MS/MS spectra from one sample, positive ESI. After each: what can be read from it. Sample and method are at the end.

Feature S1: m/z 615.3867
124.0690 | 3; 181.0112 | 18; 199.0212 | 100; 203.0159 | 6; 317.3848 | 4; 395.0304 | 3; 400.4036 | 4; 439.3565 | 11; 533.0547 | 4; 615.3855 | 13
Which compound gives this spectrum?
Ion formula probably C34H56NaO8+. RT = 427 s.
Assigned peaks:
615.3855 C34H56NaO8+ precursor
439.3565 C30H47O2+
203.0159 C5H8NaO7+
199.0212 C6H8NaO6+
181.0112 C6H6NaO5+

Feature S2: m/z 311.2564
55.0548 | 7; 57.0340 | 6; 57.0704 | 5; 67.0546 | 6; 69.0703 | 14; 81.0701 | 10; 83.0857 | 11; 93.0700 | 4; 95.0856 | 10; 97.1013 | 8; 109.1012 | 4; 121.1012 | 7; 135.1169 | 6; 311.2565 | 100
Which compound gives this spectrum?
Ion C17H36NaO3+, likely [M+Na]+ of C17H36O3; structure open. Another ion of the same compound would help confirm this. RT = 352 s.
Assigned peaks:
311.2565 C17H36NaO3+ precursor
135.1169 C10H15+
121.1012 C9H13+
109.1012 C8H13+
97.1013 C7H13+
95.0856 C7H11+
93.0700 C7H9+
83.0857 C6H11+
81.0701 C6H9+
69.0703 C5H9+
67.0546 C5H7+
57.0704 C4H9+
57.0340 C3H5O+
55.0548 C4H7+

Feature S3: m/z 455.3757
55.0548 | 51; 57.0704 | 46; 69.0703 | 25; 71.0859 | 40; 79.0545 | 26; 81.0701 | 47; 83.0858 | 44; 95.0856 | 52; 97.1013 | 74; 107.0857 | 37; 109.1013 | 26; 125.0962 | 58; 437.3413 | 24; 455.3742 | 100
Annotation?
Low-mass fragments fit 125.0962 C8H13O+, 109.1013 C8H13+, 107.0857 C8H11+, 97.1013 C7H13+, 95.0856 C7H11+, 83.0858 C6H11+, 81.0701 C6H9+, 79.0545 C6H7+, 71.0859 C5H11+, 69.0703 C5H9+, 57.0704 C4H9+, 55.0548 C4H7+. RT = 412 s

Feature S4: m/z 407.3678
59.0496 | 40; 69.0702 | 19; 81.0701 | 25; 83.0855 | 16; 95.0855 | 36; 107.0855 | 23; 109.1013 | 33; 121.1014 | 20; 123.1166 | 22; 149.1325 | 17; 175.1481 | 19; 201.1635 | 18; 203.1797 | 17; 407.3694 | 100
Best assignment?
Composition C30H47+; not identified further. RT = 419 s.
Assigned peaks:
407.3694 C30H47+ precursor
203.1797 C15H23+
201.1635 C15H21+
175.1481 C13H19+
149.1325 C11H17+
123.1166 C9H15+
121.1014 C9H13+
109.1013 C8H13+
107.0855 C8H11+
95.0855 C7H11+
83.0855 C6H11+
81.0701 C6H9+
69.0702 C5H9+

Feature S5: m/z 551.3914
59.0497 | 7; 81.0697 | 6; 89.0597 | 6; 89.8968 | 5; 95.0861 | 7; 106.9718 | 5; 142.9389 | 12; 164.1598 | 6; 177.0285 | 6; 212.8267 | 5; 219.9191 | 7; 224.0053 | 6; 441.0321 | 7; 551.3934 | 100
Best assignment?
Composition C30H56NaO7+; not identified further. This scan alone may not settle the call. RT = 431 s

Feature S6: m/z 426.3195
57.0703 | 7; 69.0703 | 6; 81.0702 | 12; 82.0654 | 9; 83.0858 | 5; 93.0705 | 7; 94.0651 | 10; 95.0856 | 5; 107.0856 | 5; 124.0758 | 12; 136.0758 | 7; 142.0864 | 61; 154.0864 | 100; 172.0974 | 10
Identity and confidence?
Ion formula probably C24H44NO5+. RT = 296 s.
Assigned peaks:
172.0974 C8H14NO3+
154.0864 C8H12NO2+
142.0864 C7H12NO2+
136.0758 C8H10NO+
124.0758 C7H10NO+
107.0856 C8H11+
95.0856 C7H11+
94.0651 C6H8N+
93.0705 C7H9+
83.0858 C6H11+
82.0654 C5H8N+
81.0702 C6H9+
69.0703 C5H9+
57.0703 C4H9+

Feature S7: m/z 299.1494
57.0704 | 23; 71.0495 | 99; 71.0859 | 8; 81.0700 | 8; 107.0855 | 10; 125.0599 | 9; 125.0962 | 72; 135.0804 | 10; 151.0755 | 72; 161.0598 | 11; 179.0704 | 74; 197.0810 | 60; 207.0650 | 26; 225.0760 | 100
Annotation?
Ion C15H23O6+, likely [M+H]+ of C15H22O6; structure open. RT = 373 s.
Assigned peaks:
225.0760 C11H13O5+ (loss of C4H10O)
197.0810 C10H13O4+
179.0704 C10H11O3+
161.0598 C10H9O2+
151.0755 C9H11O2+
135.0804 C9H11O+
125.0962 C8H13O+
125.0599 C7H9O2+
107.0855 C8H11+
81.0700 C6H9+
71.0859 C5H11+
71.0495 C4H7O+
57.0704 C4H9+

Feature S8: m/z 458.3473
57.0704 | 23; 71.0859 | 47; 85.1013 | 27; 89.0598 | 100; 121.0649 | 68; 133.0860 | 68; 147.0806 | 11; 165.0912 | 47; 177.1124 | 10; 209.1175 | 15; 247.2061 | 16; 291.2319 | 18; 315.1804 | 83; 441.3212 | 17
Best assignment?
[M+NH4]+ of C25H44O6; a weak lead is CCCCCCCCCc1ccc(OCCOCCOCCOCCOCCO)cc1 or something close to it. Class: Benzene and substituted derivatives. RT = 344 s.
Candidates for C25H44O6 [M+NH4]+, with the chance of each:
CCCCCCC(C)(C)c1ccc(OCCOCCOCCOCCOCCO)cc1 0.28
CCCCCCCCCc1ccc(OCCOCCOCCOCCOCCO)cc1 0.14
other 0.58
Assigned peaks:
441.3212 C25H45O6+ (loss of NH3)
315.1804 C16H27O6+
247.2061 C17H27O+
209.1175 C12H17O3+
165.0912 C10H13O2+
147.0806 C10H11O+
121.0649 C8H9O+
85.1013 C6H13+
71.0859 C5H11+
57.0704 C4H9+

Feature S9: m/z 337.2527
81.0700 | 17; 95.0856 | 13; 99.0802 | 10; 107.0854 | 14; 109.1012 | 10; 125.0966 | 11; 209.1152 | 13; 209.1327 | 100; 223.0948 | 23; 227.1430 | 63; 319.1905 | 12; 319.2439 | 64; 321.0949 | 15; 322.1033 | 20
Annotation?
Ion formula probably C24H33O+. RT = 257 s.
Assigned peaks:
227.1430 C16H19O+
209.1327 C16H17+
125.0966 C8H13O+
109.1012 C8H13+
107.0854 C8H11+
99.0802 C6H11O+
95.0856 C7H11+
81.0700 C6H9+

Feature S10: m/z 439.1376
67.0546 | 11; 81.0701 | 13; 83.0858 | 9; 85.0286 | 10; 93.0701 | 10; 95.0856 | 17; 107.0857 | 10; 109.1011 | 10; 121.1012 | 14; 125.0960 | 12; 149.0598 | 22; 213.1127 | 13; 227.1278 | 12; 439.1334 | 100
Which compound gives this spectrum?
Low-mass fragments fit 125.0960 C8H13O+, 121.1012 C9H13+, 109.1011 C8H13+, 107.0857 C8H11+, 95.0856 C7H11+, 93.0701 C7H9+, 85.0286 C4H5O2+, 83.0858 C6H11+, 81.0701 C6H9+, 67.0546 C5H7+. RT = 291 s

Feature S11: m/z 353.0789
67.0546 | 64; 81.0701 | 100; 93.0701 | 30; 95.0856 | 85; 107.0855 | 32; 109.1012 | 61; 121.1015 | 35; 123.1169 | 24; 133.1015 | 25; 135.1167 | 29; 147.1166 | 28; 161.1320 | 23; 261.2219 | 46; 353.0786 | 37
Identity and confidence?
[M+K]+ of C18H18O5; best candidate, uncertain: Diethylene glycol dibenzoate, O=C(OCCOCCOC(=O)c1ccccc1)c1ccccc1. Another ion of the same compound would help confirm this. RT = 292 s.
Assigned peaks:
353.0786 C18H18KO5+ precursor
147.1166 C11H15+
135.1167 C10H15+
133.1015 C10H13+
121.1015 C9H13+
109.1012 C8H13+
107.0855 C8H11+
95.0856 C7H11+
93.0701 C7H9+
81.0701 C6H9+
67.0546 C5H7+

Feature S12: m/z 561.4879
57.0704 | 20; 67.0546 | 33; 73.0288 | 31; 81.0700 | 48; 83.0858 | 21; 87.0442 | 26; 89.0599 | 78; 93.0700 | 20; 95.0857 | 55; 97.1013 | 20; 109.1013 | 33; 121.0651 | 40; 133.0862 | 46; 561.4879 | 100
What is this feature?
Ion formula probably C36H65O4+. RT = 326 s.
Assigned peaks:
561.4879 C36H65O4+ precursor
121.0651 C8H9O+
109.1013 C8H13+
97.1013 C7H13+
95.0857 C7H11+
93.0700 C7H9+
87.0442 C4H7O2+
83.0858 C6H11+
81.0700 C6H9+
73.0288 C3H5O2+
67.0546 C5H7+
57.0704 C4H9+

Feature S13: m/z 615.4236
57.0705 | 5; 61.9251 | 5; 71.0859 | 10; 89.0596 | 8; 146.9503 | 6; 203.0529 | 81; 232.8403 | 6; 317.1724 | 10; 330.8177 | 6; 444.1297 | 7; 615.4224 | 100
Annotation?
Tentative formulas, best first: C35H60NaO7+ 0.36. Low-mass fragments fit 89.0596 C4H9O2+, 71.0859 C5H11+. RT = 391 s

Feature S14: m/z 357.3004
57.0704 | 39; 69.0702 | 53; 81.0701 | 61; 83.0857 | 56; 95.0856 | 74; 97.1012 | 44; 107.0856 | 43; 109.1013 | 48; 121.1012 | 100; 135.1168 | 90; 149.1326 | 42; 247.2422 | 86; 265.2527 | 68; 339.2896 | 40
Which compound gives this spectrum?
A weak lead: MG 18:1, C21H40O4, [M+H]+. RT = 383 s.
Assigned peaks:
339.2896 C21H39O3+ (loss of H2O)
265.2527 C18H33O+ (loss of C3H8O3)
247.2422 C18H31+
149.1326 C11H17+
135.1168 C10H15+
121.1012 C9H13+
109.1013 C8H13+
107.0856 C8H11+
97.1012 C7H13+
95.0856 C7H11+
83.0857 C6H11+
81.0701 C6H9+
69.0702 C5H9+
57.0704 C4H9+

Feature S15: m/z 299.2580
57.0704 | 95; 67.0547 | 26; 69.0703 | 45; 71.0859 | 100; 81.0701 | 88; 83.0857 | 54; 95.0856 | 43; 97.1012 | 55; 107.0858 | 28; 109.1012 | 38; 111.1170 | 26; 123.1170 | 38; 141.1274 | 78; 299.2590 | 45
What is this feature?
Ion C18H35O3+, likely [M+H]+ of C18H34O3; structure open. RT = 354 s.
Candidates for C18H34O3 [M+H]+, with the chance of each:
9-Oxooctadecanoic acid, CCCCCCCCCC(=O)CCCCCCCC(=O)O 0.30
10-Oxooctadecanoic acid, CCCCCCCCC(=O)CCCCCCCCC(=O)O 0.05
FA 18:1+1O, CCCCCCCCC1OC1CCCCCCCC(=O)O 0.04
other 0.61
Assigned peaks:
299.2590 C18H35O3+ precursor
141.1274 C9H17O+
123.1170 C9H15+
111.1170 C8H15+
109.1012 C8H13+
107.0858 C8H11+
97.1012 C7H13+
95.0856 C7H11+
83.0857 C6H11+
81.0701 C6H9+
71.0859 C5H11+
69.0703 C5H9+
67.0547 C5H7+
57.0704 C4H9+

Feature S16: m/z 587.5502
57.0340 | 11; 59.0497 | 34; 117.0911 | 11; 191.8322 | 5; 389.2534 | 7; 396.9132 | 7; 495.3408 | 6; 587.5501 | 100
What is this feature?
[M+Na]+ of C36H72N2O2; a weak lead is N-[2-(hexadecanoylamino)ethyl]octadecanamide, CCCCCCCCCCCCCCCCCC(=O)NCCNC(=O)CCCCCCCCCCCCCCC or something close to it. Another ion of the same compound would help confirm this. RT = 467 s.
Assigned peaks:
587.5501 C36H72N2NaO2+ precursor
117.0911 C6H13O2+
59.0497 C3H7O+
57.0340 C3H5O+

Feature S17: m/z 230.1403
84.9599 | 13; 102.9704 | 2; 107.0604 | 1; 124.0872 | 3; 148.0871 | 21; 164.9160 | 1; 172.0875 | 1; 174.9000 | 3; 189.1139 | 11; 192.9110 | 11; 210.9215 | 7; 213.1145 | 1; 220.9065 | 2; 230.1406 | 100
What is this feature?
Ion formula probably C12H16N5+. RT = 615 s

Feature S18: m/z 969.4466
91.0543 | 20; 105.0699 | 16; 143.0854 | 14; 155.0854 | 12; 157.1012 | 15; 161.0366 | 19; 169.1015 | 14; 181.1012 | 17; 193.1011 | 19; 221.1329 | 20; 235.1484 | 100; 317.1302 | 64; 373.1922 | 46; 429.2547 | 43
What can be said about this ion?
Low-mass fragments fit 169.1015 C13H13+, 157.1012 C12H13+, 155.0854 C12H11+, 143.0854 C11H11+, 105.0699 C8H9+, 91.0543 C7H7+. RT = 317 s

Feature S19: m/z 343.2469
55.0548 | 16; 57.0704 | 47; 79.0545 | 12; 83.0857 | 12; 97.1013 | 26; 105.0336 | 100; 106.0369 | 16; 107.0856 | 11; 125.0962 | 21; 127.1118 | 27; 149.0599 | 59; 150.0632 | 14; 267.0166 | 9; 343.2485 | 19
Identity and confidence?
Ion formula probably C19H35O5+. This scan alone may not settle the call. RT = 293 s.
Assigned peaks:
343.2485 C19H35O5+ precursor
149.0599 C9H9O2+
127.1118 C8H15O+
125.0962 C8H13O+
107.0856 C8H11+
105.0336 C7H5O+
97.1013 C7H13+
83.0857 C6H11+
79.0545 C6H7+
57.0704 C4H9+
55.0548 C4H7+

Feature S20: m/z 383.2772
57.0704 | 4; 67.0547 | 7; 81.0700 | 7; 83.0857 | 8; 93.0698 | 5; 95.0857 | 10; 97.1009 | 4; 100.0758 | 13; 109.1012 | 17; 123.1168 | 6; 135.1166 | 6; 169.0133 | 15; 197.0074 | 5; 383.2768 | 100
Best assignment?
Low-mass fragments fit 135.1166 C10H15+, 123.1168 C9H15+, 109.1012 C8H13+, 100.0758 C5H10NO+, 97.1009 C7H13+, 95.0857 C7H11+, 93.0698 C7H9+, 83.0857 C6H11+, 81.0700 C6H9+, 67.0547 C5H7+, 57.0704 C4H9+. RT = 386 s

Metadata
Organism: Homo sapiens
MS platform: Q Exactive
Preparation in this study: Dry swabs extracted with ethanol-water or methanol-water, with sulfa drug internal standards; reverse-phase C18 LC-MS on Q Exactive, positive electrospray.
Clinical group: Staphylococcus aureus device infection
Treatment: bacteriophage therapy with antibiotics
Material: feces swab
Time: day 16
Method: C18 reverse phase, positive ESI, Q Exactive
Extract: ethanol-water (9:1)
Project: Bacteriophage
Repository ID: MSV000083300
